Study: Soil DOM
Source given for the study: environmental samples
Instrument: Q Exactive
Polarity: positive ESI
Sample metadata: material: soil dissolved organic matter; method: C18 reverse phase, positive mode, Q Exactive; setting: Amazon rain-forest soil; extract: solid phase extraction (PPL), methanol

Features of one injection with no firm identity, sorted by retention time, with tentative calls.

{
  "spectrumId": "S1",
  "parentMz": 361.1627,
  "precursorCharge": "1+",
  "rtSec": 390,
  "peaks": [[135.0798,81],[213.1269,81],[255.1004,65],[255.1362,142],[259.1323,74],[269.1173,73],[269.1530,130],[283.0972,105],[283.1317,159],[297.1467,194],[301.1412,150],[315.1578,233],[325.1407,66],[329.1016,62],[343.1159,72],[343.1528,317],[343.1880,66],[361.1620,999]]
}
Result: The ion is C20H25O6+. A better scan would help confirm this.
Fragment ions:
- 135.0798: C9H11O+
- 213.1269: C15H17O+
- 255.1004: C16H15O3+
- 255.1362: C17H19O2+
- 259.1323: C16H19O3+
- 269.1530: C18H21O2+ loss of C2H4O4
- 283.1317: C18H19O3+ loss of C2H6O3
- 297.1467: C19H21O3+ loss of CH2O2 + H2O
- 301.1412: C18H21O4+ loss of C2H4O2
- 315.1578: C19H23O4+ loss of CH2O2
- 343.1528: C20H23O5+ loss of H2O
- 361.1620: precursor

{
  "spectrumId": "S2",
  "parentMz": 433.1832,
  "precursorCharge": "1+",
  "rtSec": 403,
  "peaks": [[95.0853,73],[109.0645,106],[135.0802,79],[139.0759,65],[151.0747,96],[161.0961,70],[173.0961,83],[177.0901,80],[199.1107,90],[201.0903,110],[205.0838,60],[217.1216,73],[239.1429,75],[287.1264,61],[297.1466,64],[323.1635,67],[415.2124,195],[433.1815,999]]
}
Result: Ion formula probably C23H29O8+.
Fragment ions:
- 95.0853: C7H11+
- 109.0645: C7H9O+
- 135.0802: C9H11O+
- 151.0747: C9H11O2+
- 161.0961: C11H13O+
- 173.0961: C12H13O+
- 177.0901: C11H13O2+
- 199.1107: C14H15O+
- 201.0903: C13H13O2+
- 217.1216: C14H17O2+
- 239.1429: C17H19O+
- 287.1264: C17H19O4+
- 297.1466: C19H21O3+
- 323.1635: C21H23O3+
- 433.1815: precursor

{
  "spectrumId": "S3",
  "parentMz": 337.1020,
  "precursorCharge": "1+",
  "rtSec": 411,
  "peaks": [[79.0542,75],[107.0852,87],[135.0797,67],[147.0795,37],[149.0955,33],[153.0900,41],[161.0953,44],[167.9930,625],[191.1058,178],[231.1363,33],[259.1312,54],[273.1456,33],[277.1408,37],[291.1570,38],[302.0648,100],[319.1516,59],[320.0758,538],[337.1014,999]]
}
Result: Ion C16H21N2O2S2+, likely [M+H]+ of C16H20N2O2S2; structure open.
Possible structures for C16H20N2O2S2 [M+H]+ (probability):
- NC(=O)CCCCCCC(=O)CSc1nc2ccccc2s1 (in silico) 18%
- not listed 82%
Fragment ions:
- 79.0542: C6H7+
- 107.0852: C8H11+
- 135.0797: C9H11O+
- 147.0795: C10H11O+
- 149.0955: C10H13O+
- 153.0900: C9H13O2+
- 161.0953: C11H13O+
- 167.9930: C7H6NS2+
- 191.1058: C12H15O2+
- 231.1363: C15H19O2+
- 302.0648: C16H16NOS2+ loss of H2O + NH3
- 320.0758: C16H18NO2S2+ loss of NH3
- 337.1014: precursor

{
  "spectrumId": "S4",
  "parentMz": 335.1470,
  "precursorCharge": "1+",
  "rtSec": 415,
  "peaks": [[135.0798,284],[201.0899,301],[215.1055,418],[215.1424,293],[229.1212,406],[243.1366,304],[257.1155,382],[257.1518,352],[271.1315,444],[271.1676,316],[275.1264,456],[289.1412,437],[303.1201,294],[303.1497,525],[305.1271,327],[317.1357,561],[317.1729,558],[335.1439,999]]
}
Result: The ion is C18H23O6+.
Fragment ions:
- 135.0798: C9H11O+
- 201.0899: C13H13O2+
- 215.1055: C14H15O2+
- 215.1424: C15H19O+
- 229.1212: C15H17O2+
- 243.1366: C16H19O2+ loss of C2H4O4
- 257.1155: C16H17O3+ loss of C2H6O3
- 257.1518: C17H21O2+ loss of CH2O4
- 271.1315: C17H19O3+ loss of CH2O2 + H2O
- 275.1264: C16H19O4+ loss of C2H4O2
- 289.1412: C17H21O4+ loss of CH2O2
- 335.1439: precursor

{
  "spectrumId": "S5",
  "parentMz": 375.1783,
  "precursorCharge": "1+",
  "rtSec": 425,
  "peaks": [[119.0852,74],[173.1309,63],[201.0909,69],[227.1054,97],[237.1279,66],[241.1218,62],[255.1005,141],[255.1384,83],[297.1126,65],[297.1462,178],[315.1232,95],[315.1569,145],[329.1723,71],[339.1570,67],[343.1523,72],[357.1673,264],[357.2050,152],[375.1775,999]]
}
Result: Ion C21H27O6+, likely [M+H]+ of C21H26O6; structure open.
Possible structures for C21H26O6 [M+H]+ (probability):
- 2-Desmethylquassin, COC1=C(C)C2CC(=O)OC3CC4C(C)C=C(O)C(=O)C4(C)C(C1=O)C32C 19%
- COC1=CC(C)C2CC3OC(=O)CC4C(C)=C(O)C(=O)C(C2(C)C1=O)C34C 16%
- COC1=CC(C)C2CC3OC(=O)C4C(C)=C(OC)C(=O)C(C2(C)C1=O)C34C 13%
- not listed 52%
Fragment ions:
- 119.0852: C9H11+
- 173.1309: C13H17+
- 201.0909: C13H13O2+
- 227.1054: C15H15O2+
- 241.1218: C16H17O2+
- 255.1005: C16H15O3+
- 297.1462: C19H21O3+ loss of C2H6O3
- 315.1569: C19H23O4+ loss of C2H4O2
- 329.1723: C20H25O4+ loss of CH2O2
- 339.1570: C21H23O4+ loss of 2 H2O
- 343.1523: C20H23O5+ loss of CH4O
- 357.1673: C21H25O5+ loss of H2O
- 375.1775: precursor

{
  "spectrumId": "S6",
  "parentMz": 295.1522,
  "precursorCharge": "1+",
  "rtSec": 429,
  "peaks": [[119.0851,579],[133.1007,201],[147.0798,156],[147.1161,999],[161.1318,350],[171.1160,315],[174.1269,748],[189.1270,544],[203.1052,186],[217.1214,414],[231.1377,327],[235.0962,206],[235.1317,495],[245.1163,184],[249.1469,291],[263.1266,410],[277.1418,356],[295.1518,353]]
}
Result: Ion C16H23O5+, likely [M+H]+ of C16H22O5; structure open. A better scan would help confirm this.
Fragment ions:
- 119.0851: C9H11+
- 133.1007: C10H13+
- 147.0798: C10H11O+
- 147.1161: C11H15+
- 161.1318: C12H17+
- 171.1160: C13H15+
- 189.1270: C13H17O+
- 203.1052: C13H15O2+ loss of C3H8O3
- 217.1214: C14H17O2+ loss of C2H6O3
- 231.1377: C15H19O2+ loss of CH2O2 + H2O
- 235.0962: C13H15O4+ loss of C3H8O
- 235.1317: C14H19O3+ loss of C2H4O2
- 245.1163: C15H17O3+ loss of CH6O2
- 249.1469: C15H21O3+ loss of CH2O2
- 263.1266: C15H19O4+ loss of CH4O
- 277.1418: C16H21O4+ loss of H2O
- 295.1518: precursor

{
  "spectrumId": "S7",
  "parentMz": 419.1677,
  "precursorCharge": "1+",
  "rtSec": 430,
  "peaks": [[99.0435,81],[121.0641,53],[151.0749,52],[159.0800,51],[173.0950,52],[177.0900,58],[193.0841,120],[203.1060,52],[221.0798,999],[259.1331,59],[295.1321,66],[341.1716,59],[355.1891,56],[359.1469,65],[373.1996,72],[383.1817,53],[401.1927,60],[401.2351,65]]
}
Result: Small ions: 151.0749 C9H11O2+, 121.0641 C8H9O+, 99.0435 C5H7O2+.

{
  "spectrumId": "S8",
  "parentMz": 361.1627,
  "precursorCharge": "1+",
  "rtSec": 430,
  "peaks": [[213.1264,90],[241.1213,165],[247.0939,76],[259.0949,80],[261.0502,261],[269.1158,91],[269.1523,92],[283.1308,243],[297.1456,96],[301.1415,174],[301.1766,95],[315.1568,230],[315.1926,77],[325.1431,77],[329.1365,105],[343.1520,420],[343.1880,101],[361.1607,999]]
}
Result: Neutral losses: H2O to 343.1520, CH4O to 329.1365, CH2O2 to 315.1568, C2H4O2 to 301.1415.

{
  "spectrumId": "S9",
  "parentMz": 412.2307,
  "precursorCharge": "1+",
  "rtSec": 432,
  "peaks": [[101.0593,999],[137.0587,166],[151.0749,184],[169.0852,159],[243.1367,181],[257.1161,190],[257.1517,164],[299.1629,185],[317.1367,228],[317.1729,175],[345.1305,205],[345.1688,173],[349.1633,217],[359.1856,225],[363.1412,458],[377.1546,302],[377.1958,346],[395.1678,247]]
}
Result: Ion C21H34NO7+, likely [M+NH4]+ of C21H30O7; structure open.
Fragment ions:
- 101.0593: C5H9O2+
- 137.0587: C8H9O2+
- 151.0749: C9H11O2+
- 169.0852: C9H13O3+
- 299.1629: C19H23O3+
- 317.1367: C18H21O5+ loss of C3H13NO2
- 317.1729: C19H25O4+ loss of C2H9NO3
- 345.1688: C20H25O5+ loss of CH9NO2
- 349.1633: C19H25O6+ loss of C2H9NO

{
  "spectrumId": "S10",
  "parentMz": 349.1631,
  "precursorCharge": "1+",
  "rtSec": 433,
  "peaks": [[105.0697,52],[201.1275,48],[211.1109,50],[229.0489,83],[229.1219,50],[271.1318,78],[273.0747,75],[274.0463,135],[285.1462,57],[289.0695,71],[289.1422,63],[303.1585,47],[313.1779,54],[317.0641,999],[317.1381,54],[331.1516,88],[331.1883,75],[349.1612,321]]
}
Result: Ion formula probably C19H25O6+. Some main peaks are unassigned, so the spectrum may be mixed.

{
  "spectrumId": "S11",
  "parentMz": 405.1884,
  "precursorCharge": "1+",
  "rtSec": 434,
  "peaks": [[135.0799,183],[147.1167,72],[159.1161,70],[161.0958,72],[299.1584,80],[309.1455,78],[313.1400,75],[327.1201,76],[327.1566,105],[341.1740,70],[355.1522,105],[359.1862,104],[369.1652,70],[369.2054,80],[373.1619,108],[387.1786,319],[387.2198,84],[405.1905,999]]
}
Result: Ion C22H29O7+, likely [M+H]+ of C22H28O7; structure open.
Possible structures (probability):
- Xerophilusin G, C=C1C(=O)C23C(O)C1CCC2C12COC3(O)C(O)C1C(C)(COC(C)=O)CCC2O as [M+H-H2O]+ 13%
- COC1=CC(C)C2CC3OC(=O)CC4(O)C(C)=C(OC)C(=O)C(C2(C)C1=O)C34C as [M+H]+ 4%
- COC1=CC(C)C2CC3OC(=O)CC4C(CO)=C(OC)C(=O)C(C2(C)C1=O)C34C as [M+H]+ 4%
- not listed 79%
Fragment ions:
- 135.0799: C9H11O+
- 147.1167: C11H15+
- 159.1161: C12H15+
- 161.0958: C11H13O+
- 327.1566: C20H23O4+ loss of C2H6O3
- 341.1740: C21H25O4+ loss of CH2O2 + H2O
- 355.1522: C21H23O5+ loss of CH6O2
- 373.1619: C21H25O6+ loss of CH4O
- 387.1786: C22H27O6+ loss of H2O
- 405.1905: precursor

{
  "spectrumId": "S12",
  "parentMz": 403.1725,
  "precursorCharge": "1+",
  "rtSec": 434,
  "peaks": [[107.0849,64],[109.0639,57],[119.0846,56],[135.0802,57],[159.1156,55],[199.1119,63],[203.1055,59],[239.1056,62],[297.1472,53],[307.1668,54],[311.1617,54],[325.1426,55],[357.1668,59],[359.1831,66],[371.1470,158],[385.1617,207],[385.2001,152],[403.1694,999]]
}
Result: Neutral losses: H2O to 385.1617, CH4O to 371.1470, CO2 to 359.1831, CH2O2 to 357.1668. Small ions: 159.1156 C12H15+, 135.0802 C9H11O+, 119.0846 C9H11+, 107.0849 C8H11+.

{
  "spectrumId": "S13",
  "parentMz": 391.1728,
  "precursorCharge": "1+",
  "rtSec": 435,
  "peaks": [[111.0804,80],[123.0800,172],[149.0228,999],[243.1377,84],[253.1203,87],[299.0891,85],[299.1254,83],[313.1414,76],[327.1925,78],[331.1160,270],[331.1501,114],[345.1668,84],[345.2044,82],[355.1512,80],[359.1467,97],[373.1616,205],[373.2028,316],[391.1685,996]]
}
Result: Neutral losses: H2O to 373.1616. Small ions: 123.0800 C8H11O+, 111.0804 C7H11O+.

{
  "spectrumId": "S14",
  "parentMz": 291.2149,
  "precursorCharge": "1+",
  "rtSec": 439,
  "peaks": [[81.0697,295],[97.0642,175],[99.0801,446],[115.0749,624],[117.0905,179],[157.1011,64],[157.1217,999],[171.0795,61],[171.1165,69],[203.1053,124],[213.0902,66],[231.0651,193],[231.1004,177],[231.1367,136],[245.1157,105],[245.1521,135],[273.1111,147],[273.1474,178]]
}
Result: Ion formula probably C15H31O5+. Another ion of the same compound would help confirm this.
Fragment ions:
- 81.0697: C6H9+
- 97.0642: C6H9O+
- 99.0801: C6H11O+
- 115.0749: C6H11O2+
- 117.0905: C6H13O2+
- 157.1011: C12H13+
- 157.1217: C9H17O2+

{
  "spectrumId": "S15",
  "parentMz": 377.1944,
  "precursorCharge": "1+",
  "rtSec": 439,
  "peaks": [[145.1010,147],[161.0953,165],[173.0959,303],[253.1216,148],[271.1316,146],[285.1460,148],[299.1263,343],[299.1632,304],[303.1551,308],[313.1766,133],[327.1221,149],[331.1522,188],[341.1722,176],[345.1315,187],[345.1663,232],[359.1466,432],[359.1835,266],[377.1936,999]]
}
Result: Ion formula probably C21H29O6+.
Fragment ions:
- 145.1010: C11H13+
- 161.0953: C11H13O+
- 173.0959: C12H13O+
- 271.1316: C17H19O3+
- 299.1263: C18H19O4+ loss of C3H10O2
- 299.1632: C19H23O3+ loss of C2H6O3
- 331.1522: C19H23O5+ loss of C2H6O
- 341.1722: C21H25O4+ loss of 2 H2O
- 359.1835: C21H27O5+ loss of H2O
- 377.1936: precursor
